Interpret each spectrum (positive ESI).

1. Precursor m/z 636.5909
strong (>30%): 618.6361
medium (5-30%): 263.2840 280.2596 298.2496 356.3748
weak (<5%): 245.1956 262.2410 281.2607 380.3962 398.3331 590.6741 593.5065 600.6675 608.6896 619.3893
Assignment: Composition C40H78NO4+; not identified further. A better scan would help confirm this. Some main peaks are unassigned, so the spectrum may be mixed. tR 1438 s.

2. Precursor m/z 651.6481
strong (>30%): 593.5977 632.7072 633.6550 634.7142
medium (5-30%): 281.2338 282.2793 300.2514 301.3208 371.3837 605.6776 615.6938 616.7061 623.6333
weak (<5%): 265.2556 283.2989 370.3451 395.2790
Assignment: Likely inorganic or metal-containing ion. Confidence 0.65. tR 1456 s.

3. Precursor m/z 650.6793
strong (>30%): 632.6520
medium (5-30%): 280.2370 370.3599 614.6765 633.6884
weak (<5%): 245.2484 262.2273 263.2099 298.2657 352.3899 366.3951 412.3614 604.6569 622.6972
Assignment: Tentative composition C43H88NO2+. A better scan would help confirm this. tR 1447 s.

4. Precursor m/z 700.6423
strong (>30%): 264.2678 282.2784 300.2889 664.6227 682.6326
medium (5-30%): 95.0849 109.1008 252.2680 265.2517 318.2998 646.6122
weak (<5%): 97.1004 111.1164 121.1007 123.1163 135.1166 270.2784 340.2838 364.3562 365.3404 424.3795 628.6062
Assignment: C42H86NO6+; most likely C42H85NO6 as [M+H]+. No structure assigned. Likely class: Sphingolipids. Confidence 0.99. tR 1460 s.
Annotated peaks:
  682.6326 C42H84NO5+ (H2O lost)
  664.6227 C42H82NO4+ (2 H2O lost)
  646.6122 C42H80NO3+ (3 H2O lost)
  364.3562 C24H46NO+
  340.2838 C20H38NO3+
  318.2998 C18H40NO3+
  300.2889 C18H38NO2+
  282.2784 C18H36NO+
  265.2517 C18H33O+
  264.2678 C18H34N+
  252.2680 C17H34N+
  109.1008 C8H13+
  95.0849 C7H11+

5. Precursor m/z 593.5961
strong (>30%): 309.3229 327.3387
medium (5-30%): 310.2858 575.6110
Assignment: C38H77N2O2+; most likely C38H76N2O2 as [M+H]+. No structure assigned. Some main peaks are unassigned, so the spectrum may be mixed. tR 1463 s.

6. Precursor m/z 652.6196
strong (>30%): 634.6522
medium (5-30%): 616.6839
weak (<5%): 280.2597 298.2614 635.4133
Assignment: Likely inorganic or metal-containing ion. Confidence 0.65. tR 1456 s.

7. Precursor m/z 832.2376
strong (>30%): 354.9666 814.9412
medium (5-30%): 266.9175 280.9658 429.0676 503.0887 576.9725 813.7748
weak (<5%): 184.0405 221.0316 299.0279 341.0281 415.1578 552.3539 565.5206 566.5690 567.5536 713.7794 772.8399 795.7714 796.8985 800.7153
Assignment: Likely siloxane background ion. A better scan would help confirm this. Confidence 0.93. tR 1437 s.

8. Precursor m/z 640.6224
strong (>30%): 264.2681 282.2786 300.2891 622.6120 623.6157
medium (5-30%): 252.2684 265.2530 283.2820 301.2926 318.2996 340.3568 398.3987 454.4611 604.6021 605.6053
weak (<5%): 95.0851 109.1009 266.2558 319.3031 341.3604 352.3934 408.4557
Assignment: Likely the lipid Cer 40:0;O3 (C40H81NO4, [M+H]+). Confidence 0.76. tR 1452 s.
Annotated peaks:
  622.6120 C40H80NO3+ (H2O lost)
  604.6021 C40H78NO2+ (2 H2O lost)
  454.4611 C29H60NO2+
  398.3987 C25H52NO2+
  340.3568 C22H46NO+
  318.2996 C18H40NO3+
  300.2891 C18H38NO2+
  282.2786 C18H36NO+
  265.2530 C18H33O+
  264.2681 C18H34N+
  252.2684 C17H34N+

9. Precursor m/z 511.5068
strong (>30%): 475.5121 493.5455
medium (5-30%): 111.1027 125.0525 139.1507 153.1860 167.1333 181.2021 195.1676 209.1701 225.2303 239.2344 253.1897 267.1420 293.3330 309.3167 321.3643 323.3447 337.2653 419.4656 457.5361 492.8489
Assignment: Composition C33H67O3+; not identified further. A better scan would help confirm this. tR 1447 s.

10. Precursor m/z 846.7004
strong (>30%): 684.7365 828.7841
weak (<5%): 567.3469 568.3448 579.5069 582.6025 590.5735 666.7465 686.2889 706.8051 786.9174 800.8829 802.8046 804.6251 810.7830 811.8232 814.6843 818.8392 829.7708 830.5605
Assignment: Tentative composition C48H96NO10+. A better scan would help confirm this. tR 1445 s.

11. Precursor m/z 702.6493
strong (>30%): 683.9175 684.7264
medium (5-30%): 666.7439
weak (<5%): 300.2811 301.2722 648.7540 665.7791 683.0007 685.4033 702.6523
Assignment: Composition C42H86NO6+; not identified further. What was isolated is the M+2 isotope of that ion. tR 1443 s.

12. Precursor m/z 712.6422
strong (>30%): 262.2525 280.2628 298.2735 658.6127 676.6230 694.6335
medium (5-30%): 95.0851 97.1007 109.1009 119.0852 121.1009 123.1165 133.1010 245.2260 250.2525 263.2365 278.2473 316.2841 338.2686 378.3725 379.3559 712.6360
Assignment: Tentatively the lipid Cer 43:1;O5 (C43H85NO6, [M+H]+). Confidence 0.79. tR 1445 s.
Annotated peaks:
  712.6360 C43H86NO6+ (precursor)
  694.6335 C43H84NO5+ (H2O lost)
  676.6230 C43H82NO4+ (2 H2O lost)
  658.6127 C43H80NO3+ (3 H2O lost)
  379.3559 C25H47O2+
  378.3725 C25H48NO+
  338.2686 C20H36NO3+
  316.2841 C18H38NO3+
  298.2735 C18H36NO2+
  280.2628 C18H34NO+
  278.2473 C18H32NO+
  263.2365 C18H31O+
  262.2525 C18H32N+
  250.2525 C17H32N+
  245.2260 C18H29+
  133.1010 C10H13+
  123.1165 C9H15+
  121.1009 C9H13+
  119.0852 C9H11+
  109.1009 C8H13+
  97.1007 C7H13+
  95.0851 C7H11+

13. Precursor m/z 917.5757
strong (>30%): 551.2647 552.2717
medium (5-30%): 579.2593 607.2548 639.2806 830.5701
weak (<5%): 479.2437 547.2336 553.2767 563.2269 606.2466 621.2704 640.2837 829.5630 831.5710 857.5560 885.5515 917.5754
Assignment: Tentative composition C56H77N4O7+. Confidence 0.68. tR 1449 s.
Annotated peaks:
  917.5754 C56H77N4O7+ (precursor)
  830.5701 C55H76NO5+ (CHN3O2 lost)
  639.2806 C36H39N4O7+
  607.2548 C35H35N4O6+
  579.2593 C34H35N4O5+
  552.2717 C35H38NO5+
  551.2647 C33H35N4O4+
Chance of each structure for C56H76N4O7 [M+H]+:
  C=Cc1c(C)c2cc3nc(c4c5nc(cc6[nH]c(cc1[nH]2)c(C)c6CC)C(C)=C5C(=O)OC4(OC)C(=O)OC)C(CCC(=O)OCC=C(C)CCCC(C)CCCC(C)CCCC(C)C)C3C, p=0.17
  C=Cc1c2[nH]c(c1C)C=C1N=C(C(=C(O)C(=O)OC)C3=NC(=CC4=NC(=C2)C(C)=C4CC)C(C)=C3C(=O)OC)C(CCC(=O)OCC=C(C)CCCC(C)CCCC(C)CCCC(C)C)C1C, p=0.06
  not listed, p=0.77

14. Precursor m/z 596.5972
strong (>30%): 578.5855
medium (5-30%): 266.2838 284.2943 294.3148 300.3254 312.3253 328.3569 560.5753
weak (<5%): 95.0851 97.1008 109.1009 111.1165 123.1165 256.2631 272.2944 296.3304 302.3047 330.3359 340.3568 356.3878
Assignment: Likely the lipid Cer 38:0;O2 (C38H77NO3, [M+H]+). Confidence 0.76. tR 1452 s.
Annotated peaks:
  578.5855 C38H76NO2+ (H2O lost)
  560.5753 C38H74NO+ (2 H2O lost)
  328.3569 C21H46NO+
  312.3253 C20H42NO+
  300.3254 C19H42NO+
  294.3148 C20H40N+
  284.2943 C18H38NO+
  266.2838 C18H36N+

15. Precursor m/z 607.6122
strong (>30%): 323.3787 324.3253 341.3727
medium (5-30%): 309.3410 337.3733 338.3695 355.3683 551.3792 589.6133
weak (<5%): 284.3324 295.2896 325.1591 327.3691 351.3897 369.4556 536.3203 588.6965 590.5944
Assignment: Composition C39H79N2O2+; not identified further. A better scan would help confirm this. Some main peaks are unassigned, so the spectrum may be mixed. tR 1455 s.

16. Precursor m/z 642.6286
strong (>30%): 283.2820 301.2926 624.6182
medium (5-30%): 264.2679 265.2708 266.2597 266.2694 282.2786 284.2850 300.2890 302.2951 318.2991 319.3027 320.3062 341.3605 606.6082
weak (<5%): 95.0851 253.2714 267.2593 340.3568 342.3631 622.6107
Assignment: Composition C40H82NO4+; not identified further. What was isolated is the M+2 isotope of that ion. tR 1454 s.

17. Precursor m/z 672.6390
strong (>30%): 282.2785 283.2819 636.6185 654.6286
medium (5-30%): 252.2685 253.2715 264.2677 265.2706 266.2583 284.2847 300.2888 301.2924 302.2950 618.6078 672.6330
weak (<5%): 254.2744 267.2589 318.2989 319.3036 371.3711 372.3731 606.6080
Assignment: Composition C41H84NO5+; not identified further. What was isolated is the M+2 isotope of that ion. tR 1459 s.

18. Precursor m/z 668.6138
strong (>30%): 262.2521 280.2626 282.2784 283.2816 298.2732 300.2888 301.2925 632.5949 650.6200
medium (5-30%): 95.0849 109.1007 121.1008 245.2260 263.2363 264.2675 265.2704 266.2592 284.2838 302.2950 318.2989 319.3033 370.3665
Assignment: Tentative composition C41H82NO5+. Confidence 0.80. tR 1451 s.
Annotated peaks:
  632.5949 C41H78NO3+ (2 H2O lost)
  370.3665 C23H48NO2+
  318.2989 C18H40NO3+
  300.2888 C18H38NO2+
  298.2732 C18H36NO2+
  282.2784 C18H36NO+
  280.2626 C18H34NO+
  264.2675 C18H34N+
  263.2363 C18H31O+
  262.2521 C18H32N+
  245.2260 C18H29+
  121.1008 C9H13+
  109.1007 C8H13+
  95.0849 C7H11+

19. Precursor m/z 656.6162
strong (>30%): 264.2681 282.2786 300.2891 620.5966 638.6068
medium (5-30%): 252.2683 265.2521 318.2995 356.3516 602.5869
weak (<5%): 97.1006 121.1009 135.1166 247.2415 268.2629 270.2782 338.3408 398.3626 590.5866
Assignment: Tentatively the lipid Cer 40:0;O4 (C40H81NO5, [M+H]+). Confidence 0.55. tR 1438 s.
Annotated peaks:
  638.6068 C40H80NO4+ (H2O lost)
  620.5966 C40H78NO3+ (2 H2O lost)
  602.5869 C40H76NO2+ (3 H2O lost)
  356.3516 C22H46NO2+
  318.2995 C18H40NO3+
  300.2891 C18H38NO2+
  282.2786 C18H36NO+
  265.2521 C18H33O+
  264.2681 C18H34N+
  252.2683 C17H34N+

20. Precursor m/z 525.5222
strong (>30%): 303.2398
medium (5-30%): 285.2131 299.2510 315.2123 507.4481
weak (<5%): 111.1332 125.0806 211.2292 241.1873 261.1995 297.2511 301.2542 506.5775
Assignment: Composition C34H69O3+; not identified further. A better scan would help confirm this. Some main peaks are unassigned, so the spectrum may be mixed. tR 1443 s.

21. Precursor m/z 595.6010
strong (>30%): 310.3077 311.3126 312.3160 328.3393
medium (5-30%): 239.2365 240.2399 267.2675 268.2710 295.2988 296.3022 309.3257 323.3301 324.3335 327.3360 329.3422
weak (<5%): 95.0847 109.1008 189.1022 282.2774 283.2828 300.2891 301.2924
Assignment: Tentative composition C38H77N2O2+. What was isolated is the M+2 isotope of that ion. tR 1457 s.

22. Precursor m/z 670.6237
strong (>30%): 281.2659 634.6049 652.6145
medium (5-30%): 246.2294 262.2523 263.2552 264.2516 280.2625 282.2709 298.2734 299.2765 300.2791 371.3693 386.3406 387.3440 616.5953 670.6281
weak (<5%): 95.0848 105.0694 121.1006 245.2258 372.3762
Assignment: Tentative composition C41H82NO5+. What was isolated is the M+2 isotope of that ion. tR 1443 s.

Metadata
Source given for the study: soil microbial community
Mass spectrometer: LTQ Orbitrap Velos Pro
Sample metadata: treatment: rewetting with water to 19% gravimetric water; method: LC-MS/MS positive mode, reversed-phase lipidomics; time: 30 min after wet-up; material: arid grassland soil
Dataset: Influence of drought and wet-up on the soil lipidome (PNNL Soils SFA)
